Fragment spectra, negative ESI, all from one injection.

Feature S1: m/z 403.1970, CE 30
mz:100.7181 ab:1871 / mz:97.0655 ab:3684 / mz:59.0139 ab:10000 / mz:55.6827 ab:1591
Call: Composition C19H31O9-; not identified further. A better scan would help confirm this. The spectrum may be mixed. Retention 5.3 min.
Assigned peaks: 59.0139 C2H3O2-; 97.0655 C6H9O-

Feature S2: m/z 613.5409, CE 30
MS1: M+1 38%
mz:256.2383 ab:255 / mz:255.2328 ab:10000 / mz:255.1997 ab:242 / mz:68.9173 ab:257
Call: Tentative composition C37H73O6-. Retention 5.3 min.
Assigned peaks: 255.2328 C16H31O2-

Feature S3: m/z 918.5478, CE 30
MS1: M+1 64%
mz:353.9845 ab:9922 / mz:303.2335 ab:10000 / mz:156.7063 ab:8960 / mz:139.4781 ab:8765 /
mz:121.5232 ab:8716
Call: Tentative composition C50H81NO12P-. A better scan would help confirm this. Much of the strong signal is not assigned to this ion. Retention 5.3 min.

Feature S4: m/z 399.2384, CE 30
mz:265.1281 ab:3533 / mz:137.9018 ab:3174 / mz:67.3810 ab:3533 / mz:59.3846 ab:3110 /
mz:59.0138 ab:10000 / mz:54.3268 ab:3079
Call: Tentative composition C21H35O7-. The spectrum may be mixed. Retention 5.3 min.

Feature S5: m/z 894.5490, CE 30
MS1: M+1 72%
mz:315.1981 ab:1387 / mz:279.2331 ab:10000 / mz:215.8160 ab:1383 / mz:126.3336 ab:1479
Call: Ion C48H81NO12P-, likely [M+CH3COO]- of C46H78NO10P; structure open. Retention 5.3 min.
Ranked candidates: CCCCCC=CCC=CCCCCCCCC(=O)OCC(COP(=O)([O-])OCC[N+](C)(C)C)OC(=O)CCCC=CCC1C=CC(=O)C1C=CC(O)CCCCC as [M+CH3COO]- (0.08); CCCCCC=CCC=CCCCCCCCCCCCC(=O)OC(COC(=O)CCCC=CCC1C=CC(=O)C1C=CC(O)CCCCC)COP(=O)(O)OCCN as [M+HCOO]- (0.03); something else (0.89)
Assigned peaks: 279.2331 C18H31O2-

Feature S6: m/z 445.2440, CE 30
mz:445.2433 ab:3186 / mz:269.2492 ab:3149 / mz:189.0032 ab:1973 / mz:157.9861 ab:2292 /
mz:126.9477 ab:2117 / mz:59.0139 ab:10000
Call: Tentative composition C22H37O9-. A better scan would help confirm this. The spectrum may be mixed. Retention 5.3 min.
Assigned peaks: 59.0139 C2H3O2-; 189.0032 C6H5O7-; 269.2492 C17H33O2-; 445.2433 C22H37O9- precursor

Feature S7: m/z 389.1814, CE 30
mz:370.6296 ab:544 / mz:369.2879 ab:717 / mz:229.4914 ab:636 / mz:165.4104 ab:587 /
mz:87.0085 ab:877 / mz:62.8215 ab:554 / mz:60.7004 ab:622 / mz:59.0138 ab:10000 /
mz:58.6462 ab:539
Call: Tentative composition C18H29O9-. The spectrum may be mixed. Retention 5.3 min.
Assigned peaks: 59.0138 C2H3O2-; 87.0085 C3H3O3-

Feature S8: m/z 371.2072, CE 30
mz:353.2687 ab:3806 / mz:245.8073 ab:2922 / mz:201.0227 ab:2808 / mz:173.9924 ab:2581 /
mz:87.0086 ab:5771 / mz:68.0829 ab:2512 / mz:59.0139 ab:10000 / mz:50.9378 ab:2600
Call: Composition C19H31O7-; not identified further. A better scan would help confirm this. Much of the strong signal is not assigned to this ion. The spectrum may be mixed. Retention 5.3 min.

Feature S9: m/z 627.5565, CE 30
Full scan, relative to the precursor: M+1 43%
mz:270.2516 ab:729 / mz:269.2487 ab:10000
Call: Tentative composition C38H75O6-. A better scan would help confirm this. Retention 5.3 min.
Assigned peaks: 269.2487 C17H33O2-

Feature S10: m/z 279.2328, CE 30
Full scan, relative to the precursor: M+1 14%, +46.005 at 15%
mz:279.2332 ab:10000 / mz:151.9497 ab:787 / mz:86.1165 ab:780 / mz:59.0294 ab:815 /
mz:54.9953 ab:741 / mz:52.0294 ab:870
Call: Tentative composition C18H31O2-. A better scan would help confirm this. Retention 5.3 min.

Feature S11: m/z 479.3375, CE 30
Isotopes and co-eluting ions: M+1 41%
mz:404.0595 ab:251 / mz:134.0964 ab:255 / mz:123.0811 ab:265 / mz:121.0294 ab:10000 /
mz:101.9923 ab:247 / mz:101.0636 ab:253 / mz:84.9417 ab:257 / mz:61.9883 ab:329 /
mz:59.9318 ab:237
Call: Tentative composition C28H47O6-. Retention 5.3 min.
Assigned peaks: 121.0294 C7H5O2-

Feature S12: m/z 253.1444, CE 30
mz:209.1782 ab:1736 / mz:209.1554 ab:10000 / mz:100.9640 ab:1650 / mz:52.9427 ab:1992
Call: Tentative composition C14H21O4-. The spectrum may be mixed. Retention 5.3 min.
Ranked candidates for C14H22O4 [M-H]-: C=C1C(=O)OC(CCCCCCCC)C1C(=O)O (0.26); something else (0.74)
Assigned peaks: 209.1554 C13H21O2- (CO2 lost)

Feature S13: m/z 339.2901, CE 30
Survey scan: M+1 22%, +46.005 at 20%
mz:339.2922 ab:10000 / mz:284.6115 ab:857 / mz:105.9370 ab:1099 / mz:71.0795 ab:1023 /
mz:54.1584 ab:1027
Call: Tentative composition C21H39O3-. A better scan would help confirm this. Retention 5.3 min.

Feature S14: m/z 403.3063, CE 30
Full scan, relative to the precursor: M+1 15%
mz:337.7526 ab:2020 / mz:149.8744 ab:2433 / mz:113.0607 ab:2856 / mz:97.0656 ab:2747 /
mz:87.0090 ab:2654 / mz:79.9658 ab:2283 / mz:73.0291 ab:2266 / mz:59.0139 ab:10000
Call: Tentative composition C22H43O6-. A better scan would help confirm this. Retention 5.3 min.
Assigned peaks: 59.0139 C2H3O2-; 73.0291 C3H5O2-; 87.0090 C3H3O3-; 97.0656 C6H9O-; 113.0607 C6H9O2-

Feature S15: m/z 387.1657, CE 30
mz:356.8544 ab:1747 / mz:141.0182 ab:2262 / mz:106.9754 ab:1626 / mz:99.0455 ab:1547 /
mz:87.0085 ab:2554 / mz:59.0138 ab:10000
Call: Tentative composition C18H27O9-. A better scan would help confirm this. The spectrum may be mixed. Retention 5.3 min.
Assigned peaks: 59.0138 C2H3O2-; 87.0085 C3H3O3-; 99.0455 C5H7O2-

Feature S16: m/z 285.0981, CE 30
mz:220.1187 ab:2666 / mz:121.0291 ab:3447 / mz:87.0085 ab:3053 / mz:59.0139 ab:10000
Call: Composition C13H17O7-; not identified further. A better scan would help confirm this. The spectrum may be mixed. Retention 5.3 min.
Assigned peaks: 59.0139 C2H3O2-; 87.0085 C3H3O3-; 121.0291 C7H5O2-

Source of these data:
Species: Caenorhabditis elegans
Mass spectrometer: Thermo Orbitrap ID-X Tribrid
Study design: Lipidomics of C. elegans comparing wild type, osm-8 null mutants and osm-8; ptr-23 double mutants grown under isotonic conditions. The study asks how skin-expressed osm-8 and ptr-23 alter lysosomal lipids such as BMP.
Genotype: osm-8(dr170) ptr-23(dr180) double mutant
Time: day 1 adult
Method: negative mode lipidomics, C18
Material: whole worms (day 1 adults)
Medium: NGM plates with OP50, 51 mM NaCl
Dataset: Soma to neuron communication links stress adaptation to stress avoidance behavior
